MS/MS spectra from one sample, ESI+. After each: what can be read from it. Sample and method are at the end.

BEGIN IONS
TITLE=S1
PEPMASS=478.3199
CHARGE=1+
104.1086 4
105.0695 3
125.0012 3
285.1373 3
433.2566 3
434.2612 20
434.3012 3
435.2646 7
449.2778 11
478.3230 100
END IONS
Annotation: C33H40N3+; most likely C33H39N3 as [M+H]+. No structure assigned. Eluted at 240 s.
Assigned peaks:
- 105.0695 C8H9+
- 285.1373 C20H17N2+
- 434.2612 C30H32N3+
- 478.3230 precursor
Candidates, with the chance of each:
- CCN=C1C=CC(=C(c2ccc(N(CC)CC)cc2)c2ccc(N(CC)CC)cc2)c2ccccc21 as [M+H]+ 0.38
- cascade blue, CCNc1cc(C(=C2C=CC(=[N+](CC)CC)C=C2)c2ccc(N(CC)CC)cc2)cc2ccccc12 as [M]+ 0.15
- none of these 0.47

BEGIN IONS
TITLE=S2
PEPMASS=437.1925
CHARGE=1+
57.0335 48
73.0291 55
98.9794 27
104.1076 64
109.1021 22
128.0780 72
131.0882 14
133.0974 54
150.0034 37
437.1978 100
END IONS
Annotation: By mass alone: 109.1021 C8H13+, 104.1076 C5H14NO+, 73.0291 C3H5O2+, 57.0335 C3H5O+. Often a marker: 104.1076 (choline); isomers are possible. Eluted at 170 s.

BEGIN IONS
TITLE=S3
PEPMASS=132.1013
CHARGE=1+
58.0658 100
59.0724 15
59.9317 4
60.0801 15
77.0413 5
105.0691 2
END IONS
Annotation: [M+H]+ of C6H13NO2; probably Beta-alanine betaine, C[N+](C)(C)CCC(=O)[O-] or a near isomer. Class: Organonitrogen compounds. Eluted at 245 s.
Assigned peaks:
- 58.0658 C3H8N+ dimethyliminium
- 60.0801 C3H10N+ protonated trimethylamine
Candidates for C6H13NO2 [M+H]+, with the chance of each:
- Beta-alanine betaine, C[N+](C)(C)CCC(=O)[O-] 0.74
- none of these 0.26

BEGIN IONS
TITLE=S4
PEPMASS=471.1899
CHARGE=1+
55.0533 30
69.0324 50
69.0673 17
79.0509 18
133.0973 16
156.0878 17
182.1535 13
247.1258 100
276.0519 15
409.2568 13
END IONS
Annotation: By mass alone: 55.0533 C4H7+. Eluted at 166 s.

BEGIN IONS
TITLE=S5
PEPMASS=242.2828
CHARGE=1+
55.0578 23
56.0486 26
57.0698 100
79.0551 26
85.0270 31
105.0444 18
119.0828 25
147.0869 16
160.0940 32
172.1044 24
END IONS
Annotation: Ion formula probably C16H36N+. Some main peaks are unassigned, so the spectrum may be mixed. Eluted at 235 s.

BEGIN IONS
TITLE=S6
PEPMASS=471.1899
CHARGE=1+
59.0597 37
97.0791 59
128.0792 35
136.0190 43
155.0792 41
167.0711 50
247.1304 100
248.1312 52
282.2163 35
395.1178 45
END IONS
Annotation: By mass alone: 59.0597 C2H7N2+. Eluted at 166 s.

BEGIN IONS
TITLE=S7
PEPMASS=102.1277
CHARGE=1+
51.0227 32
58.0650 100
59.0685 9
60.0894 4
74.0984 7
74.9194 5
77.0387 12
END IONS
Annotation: C6H16N+; most likely C6H15N as [M+H]+. No structure assigned. Eluted at 188 s.
Assigned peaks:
- 58.0650 C3H8N+
Candidates, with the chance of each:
- Triethylamine, CCN(CC)CC as [M+H]+ 0.41
- trimethyl(propyl)azanium, CCC[N+](C)(C)C as [M]+ 0.06
- N,N-dimethylbutylamine, CCCCN(C)C as [M+H]+ 0.05
- hexylamine, CCCCCCN as [M+H]+ 0.03
- none of these 0.45

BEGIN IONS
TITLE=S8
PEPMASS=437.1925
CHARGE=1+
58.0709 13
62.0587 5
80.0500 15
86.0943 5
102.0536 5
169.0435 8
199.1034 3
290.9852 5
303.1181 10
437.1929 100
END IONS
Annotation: Ion formula probably C24H30NaO6+. This scan alone may not settle the call. Eluted at 169 s.

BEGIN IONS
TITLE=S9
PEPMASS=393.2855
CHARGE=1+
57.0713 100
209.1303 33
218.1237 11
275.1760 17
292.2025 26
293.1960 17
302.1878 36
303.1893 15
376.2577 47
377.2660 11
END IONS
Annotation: [M+NH4]+ of C21H33N3O3; best candidate, uncertain: CC(C)(C)C(=O)Nc1cc(NC(=O)C(C)(C)C)cc(NC(=O)C(C)(C)C)c1. Eluted at 163 s.
Assigned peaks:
- 57.0713 C4H9+
- 209.1303 C16H17+
- 275.1760 C16H23N2O2+
- 292.2025 C16H26N3O2+
- 293.1960 C15H25N4O2+
- 376.2577 C21H34N3O3+
Candidates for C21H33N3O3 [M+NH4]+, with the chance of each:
- CC(C)(C)C(=O)Nc1cc(NC(=O)C(C)(C)C)cc(NC(=O)C(C)(C)C)c1 0.69
- CC(C)(C)C(=O)Nc1cccc(NC(=O)C(C)(C)C)c1NC(=O)C(C)(C)C 0.04
- none of these 0.27

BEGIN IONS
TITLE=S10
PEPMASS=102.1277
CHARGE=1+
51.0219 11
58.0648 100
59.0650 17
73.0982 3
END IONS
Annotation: [M+H]+ of C6H15N, probably Triethylamine, CCN(CC)CC. Eluted at 224 s.
Assigned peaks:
- 58.0648 C3H8N+
Candidates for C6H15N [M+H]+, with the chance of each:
- Triethylamine, CCN(CC)CC 0.76
- none of these 0.24

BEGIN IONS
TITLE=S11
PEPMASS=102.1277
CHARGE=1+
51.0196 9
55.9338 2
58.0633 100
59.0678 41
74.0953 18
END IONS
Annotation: C6H16N+; most likely C6H15N as [M+H]+. No structure assigned. Some main peaks are unassigned, so the spectrum may be mixed. Eluted at 187 s.

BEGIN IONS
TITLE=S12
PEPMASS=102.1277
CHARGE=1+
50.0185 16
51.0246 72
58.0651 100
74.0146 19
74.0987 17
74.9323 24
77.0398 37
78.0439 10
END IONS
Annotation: Composition C6H16N+; not identified further. This scan alone may not settle the call. Some main peaks are unassigned, so the spectrum may be mixed. Eluted at 169 s.

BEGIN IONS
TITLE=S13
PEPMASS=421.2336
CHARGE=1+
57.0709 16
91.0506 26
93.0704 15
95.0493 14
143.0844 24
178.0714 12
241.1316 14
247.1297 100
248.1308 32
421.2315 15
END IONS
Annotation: By mass alone: 93.0704 C7H9+, 57.0709 C4H9+. Eluted at 178 s.

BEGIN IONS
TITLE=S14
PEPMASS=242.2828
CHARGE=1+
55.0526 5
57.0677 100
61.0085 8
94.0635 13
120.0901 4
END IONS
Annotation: Composition C16H36N+; not identified further. This scan alone may not settle the call. Some main peaks are unassigned, so the spectrum may be mixed. Eluted at 194 s.

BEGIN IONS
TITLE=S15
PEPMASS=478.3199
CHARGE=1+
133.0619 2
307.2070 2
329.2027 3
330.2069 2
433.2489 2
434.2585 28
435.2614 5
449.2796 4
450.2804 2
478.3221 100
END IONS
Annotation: C33H40N3+; most likely C33H39N3 as [M+H]+. No structure assigned. Eluted at 239 s.
Assigned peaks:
- 329.2027 C23H25N2+
- 434.2585 C30H32N3+
- 478.3221 precursor
Candidates, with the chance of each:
- CCN=C1C=CC(=C(c2ccc(N(CC)CC)cc2)c2ccc(N(CC)CC)cc2)c2ccccc21 as [M+H]+ 0.38
- cascade blue, CCNc1cc(C(=C2C=CC(=[N+](CC)CC)C=C2)c2ccc(N(CC)CC)cc2)cc2ccccc12 as [M]+ 0.21
- CCN=C1C=CC(=C(c2ccc(N(CC)CC)cc2)c2cccc(N(CC)CC)c2)c2ccccc21 as [M+H]+ 0.05
- none of these 0.36

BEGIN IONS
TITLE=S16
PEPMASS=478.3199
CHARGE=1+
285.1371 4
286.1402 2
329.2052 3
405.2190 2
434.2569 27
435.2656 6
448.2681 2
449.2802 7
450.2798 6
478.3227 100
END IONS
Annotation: C33H40N3+; most likely C33H39N3 as [M+H]+. No structure assigned. Eluted at 238 s.
Assigned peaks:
- 285.1371 C20H17N2+
- 434.2569 C30H32N3+
- 478.3227 precursor
Candidates, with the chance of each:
- CCN=C1C=CC(=C(c2ccc(N(CC)CC)cc2)c2ccc(N(CC)CC)cc2)c2ccccc21 as [M+H]+ 0.53
- cascade blue, CCNc1cc(C(=C2C=CC(=[N+](CC)CC)C=C2)c2ccc(N(CC)CC)cc2)cc2ccccc12 as [M]+ 0.08
- CCN=C1C=C(c2ccc(N(CC)CC)cc2)C(=Cc2ccc(N(CC)CC)cc2)c2ccccc21 as [M+H]+ 0.06
- none of these 0.33

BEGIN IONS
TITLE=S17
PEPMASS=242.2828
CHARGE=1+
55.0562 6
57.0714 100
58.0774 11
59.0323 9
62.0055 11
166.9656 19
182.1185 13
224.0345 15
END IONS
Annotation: Composition C16H36N+; not identified further. This scan alone may not settle the call. Some main peaks are unassigned, so the spectrum may be mixed. Eluted at 201 s.

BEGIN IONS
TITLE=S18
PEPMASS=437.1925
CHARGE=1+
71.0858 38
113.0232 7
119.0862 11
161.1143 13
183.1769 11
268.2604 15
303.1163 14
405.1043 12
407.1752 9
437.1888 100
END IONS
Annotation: [M+Na]+ of C24H30O6; best candidate, uncertain: Eplerenone, COC(=O)C1CC2=CC(=O)CCC2(C)C23OC2CC2(C)C(CCC24CCC(=O)O4)C13. This scan alone may not settle the call. Eluted at 168 s.
Assigned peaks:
- 71.0858 C5H11+
- 113.0232 C5H5O3+
- 119.0862 C9H11+
- 437.1888 precursor
Candidates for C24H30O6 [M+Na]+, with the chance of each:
- Eplerenone, COC(=O)C1CC2=CC(=O)CCC2(C)C23OC2CC2(C)C(CCC24CCC(=O)O4)C13 0.53
- none of these 0.47

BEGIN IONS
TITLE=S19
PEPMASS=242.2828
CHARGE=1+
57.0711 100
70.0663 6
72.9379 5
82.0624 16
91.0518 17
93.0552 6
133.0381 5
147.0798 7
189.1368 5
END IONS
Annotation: Composition C16H36N+; not identified further. This scan alone may not settle the call. Eluted at 204 s.
Assigned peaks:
- 57.0711 C4H9+

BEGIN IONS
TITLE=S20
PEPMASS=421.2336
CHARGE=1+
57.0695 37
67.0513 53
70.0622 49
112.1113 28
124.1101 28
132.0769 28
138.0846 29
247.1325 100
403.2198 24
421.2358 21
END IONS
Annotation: By mass alone: 112.1113 C7H14N+, 57.0695 C4H9+. Eluted at 180 s.

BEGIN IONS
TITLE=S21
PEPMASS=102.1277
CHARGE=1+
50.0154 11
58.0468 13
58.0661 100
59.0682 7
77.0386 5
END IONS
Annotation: C6H16N+; most likely C6H15N as [M+H]+. No structure assigned. Eluted at 234 s.
Assigned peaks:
- 58.0661 C3H8N+
Candidates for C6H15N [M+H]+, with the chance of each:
- Triethylamine, CCN(CC)CC 0.30
- Dipropylamine, CCCNCCC 0.09
- 1,3-Dimethylbutylamine, CC(C)CC(C)N 0.09
- none of these 0.52

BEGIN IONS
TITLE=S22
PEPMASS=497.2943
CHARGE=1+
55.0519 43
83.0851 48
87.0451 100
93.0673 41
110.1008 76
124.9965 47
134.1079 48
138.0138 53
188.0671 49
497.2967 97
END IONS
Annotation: By mass alone: 87.0451 C4H7O2+, 83.0851 C6H11+. Eluted at 246 s.

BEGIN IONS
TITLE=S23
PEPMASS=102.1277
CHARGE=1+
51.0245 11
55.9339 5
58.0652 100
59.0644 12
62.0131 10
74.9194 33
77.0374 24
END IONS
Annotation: C6H16N+; most likely C6H15N as [M+H]+. No structure assigned. This scan alone may not settle the call. Eluted at 219 s.
Assigned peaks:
- 58.0652 C3H8N+
Candidates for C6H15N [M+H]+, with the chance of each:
- Triethylamine, CCN(CC)CC 0.35
- 1,3-Dimethylbutylamine, CC(C)CC(C)N 0.08
- Dipropylamine, CCCNCCC 0.07
- N,N-dimethylbutylamine, CCCCN(C)C 0.06
- none of these 0.44

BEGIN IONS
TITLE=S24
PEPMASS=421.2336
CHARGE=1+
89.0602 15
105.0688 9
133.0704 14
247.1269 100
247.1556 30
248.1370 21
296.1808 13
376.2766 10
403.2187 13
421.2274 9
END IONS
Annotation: By mass alone: 89.0602 C4H9O2+. Often a marker: 89.0602 (polyethylene glycol unit); isomers are possible. Eluted at 180 s.

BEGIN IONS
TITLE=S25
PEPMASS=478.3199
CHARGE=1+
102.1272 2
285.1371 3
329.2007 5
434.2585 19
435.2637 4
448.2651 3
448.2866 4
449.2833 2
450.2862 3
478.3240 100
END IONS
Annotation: C33H40N3+; most likely C33H39N3 as [M+H]+. No structure assigned. Eluted at 239 s.
Assigned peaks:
- 102.1272 C6H16N+
- 285.1371 C20H17N2+
- 329.2007 C23H25N2+
- 434.2585 C30H32N3+
- 450.2862 C31H36N3+
- 478.3240 precursor
Candidates, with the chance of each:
- CCN=C1C=CC(=C(c2ccc(N(CC)CC)cc2)c2ccc(N(CC)CC)cc2)c2ccccc21 as [M+H]+ 0.38
- cascade blue, CCNc1cc(C(=C2C=CC(=[N+](CC)CC)C=C2)c2ccc(N(CC)CC)cc2)cc2ccccc12 as [M]+ 0.13
- CCN=C1C=CC(=C(c2ccc(N(CC)CC)cc2)c2cccc(N(CC)CC)c2)c2ccccc21 as [M+H]+ 0.04
- none of these 0.45

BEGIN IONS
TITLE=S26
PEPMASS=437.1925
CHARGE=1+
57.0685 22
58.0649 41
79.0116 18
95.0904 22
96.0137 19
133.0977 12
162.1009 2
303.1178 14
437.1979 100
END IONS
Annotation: By mass alone: 58.0649 C3H8N+, 57.0685 C4H9+. Eluted at 168 s.

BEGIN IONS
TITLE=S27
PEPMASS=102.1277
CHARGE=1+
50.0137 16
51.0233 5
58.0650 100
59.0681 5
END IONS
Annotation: [M+H]+ of C6H15N, probably Triethylamine, CCN(CC)CC. Class: Organonitrogen compounds. Eluted at 176 s.
Assigned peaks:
- 58.0650 C3H8N+
Candidates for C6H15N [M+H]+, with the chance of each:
- Triethylamine, CCN(CC)CC 0.76
- none of these 0.24

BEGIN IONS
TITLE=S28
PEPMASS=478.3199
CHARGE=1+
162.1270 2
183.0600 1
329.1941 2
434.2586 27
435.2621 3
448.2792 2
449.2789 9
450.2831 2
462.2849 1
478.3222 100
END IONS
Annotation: Ion formula probably C33H40N3+. This scan alone may not settle the call. Eluted at 239 s.
Assigned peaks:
- 162.1270 C11H16N+
- 434.2586 C30H32N3+
- 478.3222 precursor
Candidates, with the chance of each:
- CCN=C1C=CC(=C(c2ccc(N(CC)CC)cc2)c2ccc(N(CC)CC)cc2)c2ccccc21 as [M+H]+ 0.31
- cascade blue, CCNc1cc(C(=C2C=CC(=[N+](CC)CC)C=C2)c2ccc(N(CC)CC)cc2)cc2ccccc12 as [M]+ 0.17
- CCN=C1C=CC(=C(c2ccc(N(CC)CC)cc2)c2cccc(N(CC)CC)c2)c2ccccc21 as [M+H]+ 0.04
- none of these 0.48

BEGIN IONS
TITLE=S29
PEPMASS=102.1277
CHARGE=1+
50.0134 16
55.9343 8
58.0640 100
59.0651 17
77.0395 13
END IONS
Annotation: C6H16N+; most likely C6H15N as [M+H]+. No structure assigned. Eluted at 164 s.
Assigned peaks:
- 58.0640 C3H8N+
Candidates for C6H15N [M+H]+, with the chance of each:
- Triethylamine, CCN(CC)CC 0.30
- 1,3-Dimethylbutylamine, CC(C)CC(C)N 0.11
- Dipropylamine, CCCNCCC 0.11
- N,N-dimethylbutylamine, CCCCN(C)C 0.07
- none of these 0.41

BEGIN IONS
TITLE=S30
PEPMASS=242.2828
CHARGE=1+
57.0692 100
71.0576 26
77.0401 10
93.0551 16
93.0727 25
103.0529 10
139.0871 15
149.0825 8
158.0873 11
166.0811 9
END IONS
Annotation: Ion formula probably C16H36N+. Some main peaks are unassigned, so the spectrum may be mixed. Eluted at 230 s.

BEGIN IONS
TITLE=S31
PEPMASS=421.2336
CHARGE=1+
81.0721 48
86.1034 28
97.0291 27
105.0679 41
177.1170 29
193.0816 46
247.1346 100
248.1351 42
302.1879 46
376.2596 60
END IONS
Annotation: No annotation. Eluted at 182 s.

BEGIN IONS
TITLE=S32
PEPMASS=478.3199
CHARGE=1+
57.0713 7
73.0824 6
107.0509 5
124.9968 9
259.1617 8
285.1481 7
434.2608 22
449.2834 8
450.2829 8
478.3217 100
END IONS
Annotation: Ion formula probably C33H40N3+. This scan alone may not settle the call. Eluted at 242 s.

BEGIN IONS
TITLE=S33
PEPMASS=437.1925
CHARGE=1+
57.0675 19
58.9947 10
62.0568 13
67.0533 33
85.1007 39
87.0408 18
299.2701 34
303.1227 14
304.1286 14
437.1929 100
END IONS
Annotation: [M+Na]+ of C24H30O6; best candidate, uncertain: Eplerenone, COC(=O)C1CC2=CC(=O)CCC2(C)C23OC2CC2(C)C(CCC24CCC(=O)O4)C13. This scan alone may not settle the call. Eluted at 169 s.
Assigned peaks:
- 85.1007 C6H13+
- 437.1929 precursor
Candidates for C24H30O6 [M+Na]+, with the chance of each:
- Eplerenone, COC(=O)C1CC2=CC(=O)CCC2(C)C23OC2CC2(C)C(CCC24CCC(=O)O4)C13 0.53
- none of these 0.47

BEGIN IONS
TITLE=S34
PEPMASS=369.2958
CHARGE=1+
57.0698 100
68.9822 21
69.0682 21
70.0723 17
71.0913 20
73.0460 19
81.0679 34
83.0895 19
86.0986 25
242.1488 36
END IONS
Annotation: Ion formula probably C22H41O4+. This scan alone may not settle the call. Some main peaks are unassigned, so the spectrum may be mixed. Eluted at 233 s.

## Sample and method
Source given for the study: Marine sponges, algae and tunicates
Study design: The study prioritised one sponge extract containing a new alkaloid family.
Extract: n-BuOH partition of EtOH extract
Material: marine sponge n-BuOH extract
Method: UPLC-QTOF MS/MS, Agilent 6545
Title: Marine Specimens Lab
